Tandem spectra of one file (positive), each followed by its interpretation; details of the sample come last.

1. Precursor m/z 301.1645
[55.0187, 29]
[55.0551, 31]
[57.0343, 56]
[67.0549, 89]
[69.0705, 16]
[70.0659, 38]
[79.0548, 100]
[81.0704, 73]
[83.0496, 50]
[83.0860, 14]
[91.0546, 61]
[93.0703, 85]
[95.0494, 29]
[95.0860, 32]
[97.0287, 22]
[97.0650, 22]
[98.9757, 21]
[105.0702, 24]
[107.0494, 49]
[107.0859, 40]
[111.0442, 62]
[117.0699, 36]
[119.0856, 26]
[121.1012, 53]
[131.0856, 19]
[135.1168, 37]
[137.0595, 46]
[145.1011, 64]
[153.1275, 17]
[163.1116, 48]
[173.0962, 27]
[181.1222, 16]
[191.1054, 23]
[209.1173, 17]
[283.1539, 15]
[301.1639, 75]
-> Precursor loses H2O to 283.1539, C6H12O6 to 121.1012. Small ions: 163.1116 C11H15O+, 153.1275 C10H17O+, 135.1168 C10H15+, 121.1012 C9H13+, 119.0856 C9H11+, 111.0442 C6H7O2+, 107.0859 C8H11+, 107.0494 C7H7O+, 105.0702 C8H9+, 97.0650 C6H9O+, 97.0287 C5H5O2+, 95.0860 C7H11+, 95.0494 C6H7O+, 93.0703 C7H9+, 91.0546 C7H7+, 83.0860 C6H11+, 83.0496 C5H7O+, 81.0704 C6H9+, 79.0548 C6H7+, 69.0705 C5H9+, 67.0549 C5H7+. Collision energy 27.5.

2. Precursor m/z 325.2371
[55.0187, 4] = C3H3O+
[55.0551, 25] = C4H7+
[57.0343, 11] = C3H5O+
[67.0550, 59] = C5H7+
[69.0706, 25] = C5H9+
[79.0548, 54] = C6H7+
[81.0704, 78] = C6H9+
[91.0548, 25] = C7H7+
[93.0703, 46] = C7H9+
[95.0499, 5] = C6H7O+
[95.0859, 100] = C7H11+
[97.0652, 5] = C6H9O+
[97.1012, 8] = C7H13+
[105.0703, 24] = C8H9+
[107.0858, 26] = C8H11+
[109.0652, 13] = C7H9O+
[109.1016, 19] = C8H13+
[117.0702, 12] = C9H9+
[119.0857, 44] = C9H11+
[120.0890, 18]
[121.1012, 19] = C9H13+
[123.0801, 11] = C8H11O+
[131.0858, 16] = C10H11+
[133.1014, 10] = C10H13+
[135.0810, 8] = C9H11O+
[135.1171, 15] = C10H15+
[145.1016, 10] = C11H13+
[147.1171, 5] = C11H15+
[159.0805, 10] = C11H11O+
[159.1015, 8] = C8H15O3+
[159.1169, 5] = C12H15+
[160.0840, 11]
[207.0860, 5]
[215.1797, 14] = C16H23+
[225.0978, 9]
[233.1901, 17] = C16H25O+
-> Ion C19H33O4+, likely [M+H]+ of C19H32O4; structure open. Estimated probability 0.85. Collision energy 27.5.

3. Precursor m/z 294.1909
[55.0551, 28] = C4H7+
[57.0344, 10] = C3H5O+
[67.0549, 60] = C5H7+
[69.0706, 24] = C5H9+
[71.0498, 16] = C4H7O+
[79.0548, 61] = C6H7+
[81.0341, 11] = C5H5O+
[81.0704, 46] = C6H9+
[83.0497, 22] = C5H7O+
[85.0652, 19] = C5H9O+
[91.0546, 36] = C7H7+
[93.0703, 64] = C7H9+
[95.0494, 22] = C6H7O+
[95.0858, 25] = C7H11+
[97.0286, 20] = C5H5O2+
[97.0651, 16] = C6H9O+
[105.0701, 18] = C8H9+
[107.0494, 21] = C7H7O+
[107.0858, 38] = C8H11+
[109.1014, 21] = C8H13+
[111.0444, 30] = C6H7O2+
[117.0699, 13] = C9H9+
[119.0857, 22] = C9H11+
[121.1012, 63] = C9H13+
[131.0855, 25] = C10H11+
[135.1167, 17] = C10H15+
[139.1116, 17] = C9H15O+
[145.1011, 24] = C11H13+
[149.0962, 20] = C10H13O+
[163.1116, 23] = C11H15O+
[167.1067, 10] = C10H15O2+
[173.0958, 11]
[173.1174, 11] = C9H17O3+
[191.1065, 43] = C12H15O2+
[209.1171, 100] = C12H17O3+
[227.1273, 24] = C12H19O4+
-> Ion C13H28NO6+, likely [M+NH4]+ of C13H24O6; structure open. Estimated probability 0.89. Collision energy 27.5.

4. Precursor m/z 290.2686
[57.0707, 14] = C4H9+
[58.0660, 3] = C3H8N+
[70.0658, 32] = C4H8N+
[71.0860, 3]
[85.1016, 2]
[88.0761, 40] = C4H10NO+
[102.0916, 26] = C5H12NO+
[132.1015, 2]
[146.1172, 2]
[184.2059, 2]
[228.2319, 73] = C14H30NO+
[272.2574, 4]
[290.2683, 100] = precursor
-> Tentatively 2-[decyl-[2-(2-hydroxyethoxy)ethyl]amino]ethanol, CCCCCCCCCCN(CCO)CCOCCO or a related isomer (C16H35NO3, [M+H]+). Estimated probability 0.69. Collision energy 27.5.
Ranked candidates for C16H35NO3 [M+H]+: 2-[decyl-[2-(2-hydroxyethoxy)ethyl]amino]ethanol, CCCCCCCCCCN(CCO)CCOCCO 0.69; other 0.31

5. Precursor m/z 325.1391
[53.0394, 3]
[55.0186, 3]
[57.0344, 3]
[69.0342, 18] = C4H5O+
[71.0131, 2]
[71.0498, 6] = C4H7O+
[81.0340, 16] = C5H5O+
[99.0442, 4] = C5H7O2+
[118.0652, 7] = C8H8N+
[145.0759, 10] = C9H9N2+
[147.0916, 9] = C9H11N2+
[163.0860, 2]
[173.0707, 16] = C10H9N2O+
[175.0864, 6] = C10H11N2O+
[191.0812, 100] = C10H11N2O2+
[307.1283, 18] = C15H19N2O5+
[325.1388, 20] = precursor
-> [M+H]+ of C15H20N2O6, probably Quinoxalinedione + 2Methyl +, Cc1cc2[nH]c(=O)c(=O)n(CC(O)C(O)C(O)CO)c2cc1C. Likely class: Diazanaphthalenes. Estimated probability 0.82. Collision energy 27.5.
Ranked candidates for C15H20N2O6 [M+H]+: Quinoxalinedione + 2Methyl +, Cc1cc2[nH]c(=O)c(=O)n(CC(O)C(O)C(O)CO)c2cc1C 0.82; other 0.18

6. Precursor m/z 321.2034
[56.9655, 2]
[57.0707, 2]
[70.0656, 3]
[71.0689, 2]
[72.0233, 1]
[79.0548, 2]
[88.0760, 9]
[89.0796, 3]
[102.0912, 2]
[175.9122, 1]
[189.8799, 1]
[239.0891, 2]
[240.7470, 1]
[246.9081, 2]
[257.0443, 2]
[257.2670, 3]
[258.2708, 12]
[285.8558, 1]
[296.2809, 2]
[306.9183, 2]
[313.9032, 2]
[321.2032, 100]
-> Small ions: 102.0912 C5H12NO+, 88.0760 C4H10NO+, 79.0548 C6H7+, 70.0656 C4H8N+. Collision energy 27.5.

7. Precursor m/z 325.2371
[55.0550, 20] = C4H7+
[57.0343, 11] = C3H5O+
[57.0706, 8] = C4H9+
[67.0549, 100] = C5H7+
[69.0706, 14] = C5H9+
[71.0497, 5] = C4H7O+
[79.0547, 63] = C6H7+
[81.0704, 88] = C6H9+
[83.0860, 8] = C6H11+
[85.0653, 5] = C5H9O+
[91.0546, 32] = C7H7+
[93.0702, 76] = C7H9+
[95.0494, 3]
[95.0858, 61] = C7H11+
[97.0653, 3]
[105.0701, 23] = C8H9+
[107.0858, 36] = C8H11+
[109.1014, 26] = C8H13+
[117.0700, 15] = C9H9+
[119.0857, 17] = C9H11+
[121.1012, 36] = C9H13+
[123.1168, 14] = C9H15+
[131.0853, 26] = C10H11+
[133.1010, 21] = C10H13+
[135.1167, 38] = C10H15+
[137.1324, 3]
[145.1010, 21] = C11H13+
[147.1165, 12] = C11H15+
[149.1324, 19] = C11H17+
[159.1166, 18] = C12H15+
[161.1326, 3]
[173.1322, 11] = C13H17+
[215.1789, 33] = C16H23+
[233.1897, 36] = C16H25O+
[307.2254, 10]
[325.2362, 14] = precursor
-> Probably MG 16:3, C19H32O4, as [M+H]+. Estimated probability 0.85. Collision energy 27.5.

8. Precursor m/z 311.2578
[53.0393, 2]
[55.0186, 2]
[55.0551, 95] = C4H7+
[57.0343, 35] = C3H5O+
[57.0707, 41] = C4H9+
[67.0549, 13] = C5H7+
[69.0706, 83] = C5H9+
[71.0863, 17] = C5H11+
[79.0547, 12] = C6H7+
[81.0705, 15] = C6H9+
[83.0496, 3]
[83.0861, 65] = C6H11+
[85.1017, 4]
[93.0704, 13] = C7H9+
[95.0858, 10] = C7H11+
[97.0652, 7] = C6H9O+
[97.1015, 31] = C7H13+
[107.0858, 4] = C8H11+
[111.0440, 6] = C6H7O2+
[111.1169, 4]
[121.1011, 8] = C9H13+
[135.1163, 3]
[139.1114, 1]
[153.0541, 2]
[191.1059, 3]
[209.1170, 20]
[237.1121, 7]
[293.2116, 2]
[311.2577, 100] = precursor
-> A weak lead: MG 16:1, C19H36O4, [M+H-H2O]+. Estimated probability 0.51. Collision energy 27.5.

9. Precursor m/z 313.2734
[53.0029, 2]
[55.0551, 19] = C4H7+
[57.0343, 34] = C3H5O+
[57.0707, 100] = C4H9+
[65.8829, 2]
[67.0549, 20] = C5H7+
[69.0705, 19] = C5H9+
[71.0862, 46] = C5H11+
[79.0550, 2]
[81.0704, 22] = C6H9+
[83.0862, 14] = C6H11+
[85.1016, 24] = C6H13+
[86.0969, 10]
[89.0599, 2]
[91.0539, 2]
[95.0859, 27] = C7H11+
[97.1014, 9] = C7H13+
[103.0756, 2]
[104.1073, 18]
[109.1014, 10] = C8H13+
[121.1013, 2]
[124.9998, 7]
[136.0058, 2]
[174.9845, 8]
[181.0262, 2]
[182.9908, 2]
[201.0007, 7]
[204.1932, 2]
[239.2361, 3]
[240.0991, 9]
[242.0627, 3]
[257.2476, 3]
[313.2729, 93] = precursor
-> Probably MG 16:0, C19H38O4, as [M+H-H2O]+. Estimated probability 0.82. Collision energy 27.5.

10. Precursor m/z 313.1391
[56.0502, 2]
[60.0451, 52] = C2H6NO+
[73.0765, 2]
[76.0397, 4]
[77.0389, 1]
[79.0547, 13] = C6H7+
[88.0397, 8] = C3H6NO2+
[91.0547, 1]
[95.0495, 4]
[98.9758, 1]
[102.0551, 14] = C4H8NO2+
[103.0544, 8] = C8H7+
[105.0337, 5] = C7H5O+
[107.0494, 20] = C7H7O+
[119.0815, 23] = C4H11N2O2+
[121.0648, 8] = C8H9O+
[122.0362, 3]
[124.0517, 4]
[131.0490, 26] = C9H7O+
[133.0282, 100] = C8H5O2+
[135.0439, 19] = C8H7O2+
[137.0595, 32] = C8H9O2+
[146.0599, 1]
[149.0595, 5] = C9H9O2+
[150.0310, 2]
[150.0675, 4]
[163.0390, 6] = C9H7O3+
[163.0745, 6] = C10H11O2+
[165.0544, 31] = C9H9O3+
[166.0628, 1]
[167.0697, 10] = C9H11O3+
[177.0540, 1]
[178.0856, 2]
[190.0858, 3]
[195.0644, 6] = C10H11O4+
[313.1387, 1] = precursor
-> Ion C14H21N2O6+, likely [M+H]+ of C14H20N2O6; structure open. Estimated probability 0.79. Collision energy 27.5.

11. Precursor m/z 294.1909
[55.0551, 47] = C4H7+
[67.0549, 72] = C5H7+
[69.0342, 33] = C4H5O+
[69.0706, 42] = C5H9+
[71.0497, 45] = C4H7O+
[79.0548, 89] = C6H7+
[81.0340, 23] = C5H5O+
[81.0704, 72] = C6H9+
[83.0497, 31] = C5H7O+
[85.0288, 22] = C4H5O2+
[85.0653, 22] = C5H9O+
[87.0443, 27] = C4H7O2+
[91.0547, 62] = C7H7+
[93.0702, 100] = C7H9+
[95.0495, 49] = C6H7O+
[95.0858, 45] = C7H11+
[97.0288, 27] = C5H5O2+
[97.0652, 31] = C6H9O+
[105.0701, 26] = C8H9+
[107.0495, 42] = C7H7O+
[107.0857, 50] = C8H11+
[109.1014, 21] = C8H13+
[111.0440, 38] = C6H7O2+
[117.0699, 27] = C9H9+
[119.0855, 40] = C9H11+
[121.1013, 95] = C9H13+
[131.0857, 48] = C10H11+
[135.1166, 40] = C10H15+
[139.1116, 21] = C9H15O+
[145.1013, 50] = C11H13+
[149.0964, 37] = C10H13O+
[163.1114, 43] = C11H15O+
[173.0958, 32]
[191.1065, 77] = C12H15O2+
[209.1171, 100] = C12H17O3+
[227.1274, 75] = C12H19O4+
-> Ion C13H28NO6+, likely [M+NH4]+ of C13H24O6; structure open. Estimated probability 0.88. Collision energy 27.5.

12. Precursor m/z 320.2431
[55.0550, 28] = C4H7+
[57.0343, 51] = C3H5O+
[67.0549, 40] = C5H7+
[69.0705, 72] = C5H9+
[71.0134, 20] = C3H3O2+
[71.0862, 41] = C5H11+
[73.0654, 9] = C4H9O+
[79.0547, 53] = C6H7+
[81.0340, 13] = C5H5O+
[81.0704, 100] = C6H9+
[83.0496, 13] = C5H7O+
[83.0861, 26] = C6H11+
[91.0547, 31] = C7H7+
[93.0703, 58] = C7H9+
[95.0860, 27] = C7H11+
[97.0651, 22] = C6H9O+
[99.0808, 32] = C6H11O+
[105.0701, 14] = C8H9+
[107.0860, 17] = C8H11+
[119.0855, 15] = C9H11+
[121.1012, 63] = C9H13+
[127.0755, 19] = C7H11O2+
[131.0853, 14] = C10H11+
[133.1010, 18] = C10H13+
[135.0804, 10] = C9H11O+
[139.1117, 27] = C9H15O+
[143.0702, 27] = C7H11O3+
[145.0855, 27] = C7H13O3+
[149.0960, 12] = C10H13O+
[151.1118, 31] = C10H15O+
[155.1066, 9] = C9H15O2+
[161.0808, 17] = C7H13O4+
[167.1065, 46] = C10H15O2+
[185.1176, 24]
[249.1847, 32] = C16H25O2+
[267.1947, 21] = C16H27O3+
-> A weak lead: FA 16:1;O3, C16H30O5, [M+NH4]+. Estimated probability 0.76. Collision energy 27.5.

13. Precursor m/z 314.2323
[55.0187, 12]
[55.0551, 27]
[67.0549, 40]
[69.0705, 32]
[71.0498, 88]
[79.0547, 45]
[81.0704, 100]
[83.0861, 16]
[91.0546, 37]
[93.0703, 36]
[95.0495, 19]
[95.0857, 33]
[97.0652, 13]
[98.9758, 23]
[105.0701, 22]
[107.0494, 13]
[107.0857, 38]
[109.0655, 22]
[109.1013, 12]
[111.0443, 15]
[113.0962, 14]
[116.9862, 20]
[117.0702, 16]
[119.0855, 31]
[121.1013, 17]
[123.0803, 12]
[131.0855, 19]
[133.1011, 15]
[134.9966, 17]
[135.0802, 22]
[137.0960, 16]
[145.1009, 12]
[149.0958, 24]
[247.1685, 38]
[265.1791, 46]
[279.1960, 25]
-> Precursor loses H2O + NH3 to 279.1960. Formula candidates: C17H32NO4+, score 0.83. If C17H32NO4+: assigned ions: 279.1960 C17H27O3+, 265.1791 C16H25O3+, 247.1685 C16H23O2+, 149.0958 C10H13O+, 145.1009 C11H13+, 137.0960 C9H13O+, 135.0802 C9H11O+, 133.1011 C10H13+, 131.0855 C10H11+, 123.0803 C8H11O+, 121.1013 C9H13+, 119.0855 C9H11+, 117.0702 C9H9+, 113.0962 C7H13O+, 111.0443 C6H7O2+, 109.1013 C8H13+, 109.0655 C7H9O+, 107.0857 C8H11+, 107.0494 C7H7O+, 105.0701 C8H9+, 97.0652 C6H9O+, 95.0857 C7H11+, 95.0495 C6H7O+, 93.0703 C7H9+, 91.0546 C7H7+, 83.0861 C6H11+, 81.0704 C6H9+, 79.0547 C6H7+, 71.0498 C4H7O+, 69.0705 C5H9+, 67.0549 C5H7+, 55.0551 C4H7+, 55.0187 C3H3O+. Collision energy 27.5.

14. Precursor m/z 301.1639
[55.0187, 56] = C3H3O+
[55.0550, 49] = C4H7+
[57.0343, 61] = C3H5O+
[67.0549, 45] = C5H7+
[69.0704, 15] = C5H9+
[73.0290, 18] = C3H5O2+
[79.0548, 45] = C6H7+
[81.0704, 32] = C6H9+
[83.0496, 28] = C5H7O+
[83.0859, 15] = C6H11+
[91.0547, 44] = C7H7+
[93.0702, 35] = C7H9+
[95.0496, 19] = C6H7O+
[95.0858, 15] = C7H11+
[97.1015, 25] = C7H13+
[105.0702, 21] = C8H9+
[107.0858, 24] = C8H11+
[116.0470, 39]
[117.0699, 22] = C9H9+
[119.0494, 7] = C8H7O+
[119.0854, 17] = C9H11+
[125.0961, 21] = C8H13O+
[129.0545, 100] = C6H9O3+
[137.0595, 31] = C8H9O2+
[143.0702, 15] = C7H11O3+
[145.0647, 11] = C10H9O+
[151.0755, 29] = C9H11O2+
[157.0856, 40] = C8H13O3+
[189.1121, 17] = C9H17O4+
[194.1259, 17]
[209.0956, 8]
[227.1272, 27] = C12H19O4+
[250.1424, 15]
[251.1467, 40]
[269.1570, 22]
[301.1666, 44] = precursor
-> Ion C15H25O6+, likely [M+H]+ of C15H24O6; structure open. Estimated probability 0.81. Collision energy 27.5.
Ranked candidates for C15H24O6 [M+H]+: bis(oxiran-2-ylmethyl) nonanedioate, O=C(CCCCCCCC(=O)OCC1CO1)OCC1CO1 0.49; 2-[[2,3-bis(oxiran-2-ylmethoxy)cyclohexyl]oxymethyl]oxirane, C1CC(OCC2CO2)C(OCC2CO2)C(OCC2CO2)C1 0.05; other 0.46

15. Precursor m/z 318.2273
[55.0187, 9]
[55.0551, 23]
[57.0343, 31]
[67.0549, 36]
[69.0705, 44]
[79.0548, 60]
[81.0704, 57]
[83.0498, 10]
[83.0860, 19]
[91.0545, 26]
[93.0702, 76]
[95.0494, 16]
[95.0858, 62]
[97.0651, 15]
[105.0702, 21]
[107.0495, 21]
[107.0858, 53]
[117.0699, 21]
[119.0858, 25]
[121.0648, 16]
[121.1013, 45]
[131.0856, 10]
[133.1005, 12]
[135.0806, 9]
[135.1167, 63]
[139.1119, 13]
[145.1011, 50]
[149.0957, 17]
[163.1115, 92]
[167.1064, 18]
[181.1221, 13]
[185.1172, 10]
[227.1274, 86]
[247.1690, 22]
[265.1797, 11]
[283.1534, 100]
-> Small ions: 139.1119 C9H15O+, 117.0699 C9H9+, 107.0858 C8H11+, 107.0495 C7H7O+, 105.0702 C8H9+, 97.0651 C6H9O+, 95.0858 C7H11+, 95.0494 C6H7O+, 93.0702 C7H9+, 91.0545 C7H7+, 83.0860 C6H11+, 83.0498 C5H7O+, 81.0704 C6H9+, 79.0548 C6H7+, 69.0705 C5H9+, 67.0549 C5H7+. Collision energy 27.5.

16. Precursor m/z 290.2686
[53.0029, 1]
[55.0549, 1]
[57.0706, 15] = C4H9+
[58.0658, 1]
[68.0500, 1]
[69.0705, 1]
[70.0657, 26] = C4H8N+
[71.0862, 3] = C5H11+
[84.0812, 2] = C5H10N+
[85.1015, 3] = C6H13+
[86.0602, 1]
[86.0969, 2] = C5H12N+
[88.0761, 28] = C4H10NO+
[102.0915, 2] = C5H12NO+
[106.0865, 4] = C4H12NO2+
[109.1013, 1]
[114.0914, 10] = C6H12NO+
[118.0863, 2] = C5H12NO2+
[132.1017, 34] = C6H14NO2+
[150.1123, 27] = C6H16NO3+
[176.1432, 2]
[214.2167, 3] = C13H28NO+
[228.2323, 2] = C14H30NO+
[246.2422, 10] = C14H32NO2+
[290.2682, 100] = precursor
-> Tentatively decyl-tris(2-hydroxyethyl)azanium, CCCCCCCCCC[N+](CCO)(CCO)CCO or a related isomer (C16H36NO3, [M]+). Likely class: Organonitrogen compounds. Estimated probability 0.52. Collision energy 27.5.
Ranked candidates for C16H36NO3 [M]+: decyl-tris(2-hydroxyethyl)azanium, CCCCCCCCCC[N+](CCO)(CCO)CCO 0.52; other 0.48

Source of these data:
Species named by the depositors: Cycas revoluta
Instrument: Q Exactive
Data set: Reference metabolome of Cycas revoluta, several tissues, redundant spectra removed
